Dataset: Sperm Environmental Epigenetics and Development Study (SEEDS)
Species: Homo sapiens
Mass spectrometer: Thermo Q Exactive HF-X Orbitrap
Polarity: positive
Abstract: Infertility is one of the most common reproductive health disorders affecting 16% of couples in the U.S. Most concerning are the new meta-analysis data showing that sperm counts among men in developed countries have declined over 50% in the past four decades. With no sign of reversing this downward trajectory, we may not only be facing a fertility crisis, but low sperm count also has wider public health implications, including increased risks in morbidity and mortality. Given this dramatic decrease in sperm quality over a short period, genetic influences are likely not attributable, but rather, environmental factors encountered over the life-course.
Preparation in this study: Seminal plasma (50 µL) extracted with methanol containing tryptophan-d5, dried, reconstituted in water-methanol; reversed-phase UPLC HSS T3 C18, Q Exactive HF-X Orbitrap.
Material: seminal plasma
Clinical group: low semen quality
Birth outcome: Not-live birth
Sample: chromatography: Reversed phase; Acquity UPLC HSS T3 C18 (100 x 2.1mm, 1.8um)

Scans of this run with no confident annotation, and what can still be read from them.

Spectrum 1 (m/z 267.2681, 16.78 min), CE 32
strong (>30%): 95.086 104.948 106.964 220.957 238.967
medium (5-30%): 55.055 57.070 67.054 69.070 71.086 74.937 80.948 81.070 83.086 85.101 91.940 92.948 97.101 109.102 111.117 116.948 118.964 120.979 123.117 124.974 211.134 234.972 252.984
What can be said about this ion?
Ion formula probably C18H35O+. Some main peaks are unassigned, so the spectrum may be mixed. The spectrum may be mixed.

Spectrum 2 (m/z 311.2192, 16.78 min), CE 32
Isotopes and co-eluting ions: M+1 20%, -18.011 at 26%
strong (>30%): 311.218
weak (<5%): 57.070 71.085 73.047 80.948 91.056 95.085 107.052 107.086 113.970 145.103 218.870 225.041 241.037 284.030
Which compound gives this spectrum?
Reads as siloxane background ion. Confidence 0.95.

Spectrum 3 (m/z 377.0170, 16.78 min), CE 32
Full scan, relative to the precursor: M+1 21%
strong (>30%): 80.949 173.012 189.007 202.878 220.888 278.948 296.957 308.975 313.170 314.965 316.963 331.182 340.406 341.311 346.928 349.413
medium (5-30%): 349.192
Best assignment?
Reads as inorganic or metal-containing ion. A better scan would help confirm this. Confidence 0.78.

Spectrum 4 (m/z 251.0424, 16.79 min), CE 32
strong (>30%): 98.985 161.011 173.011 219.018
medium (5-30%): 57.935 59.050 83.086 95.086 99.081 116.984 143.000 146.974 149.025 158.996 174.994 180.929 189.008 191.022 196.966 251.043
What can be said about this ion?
Reads as metal adduct ion. Confidence 0.53. The spectrum may be mixed.

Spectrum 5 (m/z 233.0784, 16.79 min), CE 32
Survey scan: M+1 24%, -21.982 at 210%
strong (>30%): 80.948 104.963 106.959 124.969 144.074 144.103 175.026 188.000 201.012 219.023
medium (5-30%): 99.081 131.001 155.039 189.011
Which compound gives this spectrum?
By mass alone: 99.081 C6H11O+. No confident formula. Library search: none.

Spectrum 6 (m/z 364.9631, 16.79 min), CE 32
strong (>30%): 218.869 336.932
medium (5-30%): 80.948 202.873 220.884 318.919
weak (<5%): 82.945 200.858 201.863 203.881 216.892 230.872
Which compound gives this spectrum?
Reads as inorganic or metal-containing ion. Confidence 0.80. The spectrum may be mixed.

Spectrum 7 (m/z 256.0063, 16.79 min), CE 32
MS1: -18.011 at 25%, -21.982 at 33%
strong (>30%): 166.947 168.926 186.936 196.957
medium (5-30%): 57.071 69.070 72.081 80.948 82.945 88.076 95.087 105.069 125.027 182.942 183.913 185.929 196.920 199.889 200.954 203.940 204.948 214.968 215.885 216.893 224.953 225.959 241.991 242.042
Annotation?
Reads as inorganic or metal-containing ion. Confidence 0.80.

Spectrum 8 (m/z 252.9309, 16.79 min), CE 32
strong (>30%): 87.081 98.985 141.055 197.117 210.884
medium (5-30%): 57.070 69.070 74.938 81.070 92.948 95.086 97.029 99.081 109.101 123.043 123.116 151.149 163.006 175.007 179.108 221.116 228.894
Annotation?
Mass differences fit C3H6 to 210.884. No confident formula. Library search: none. The spectrum may be mixed.
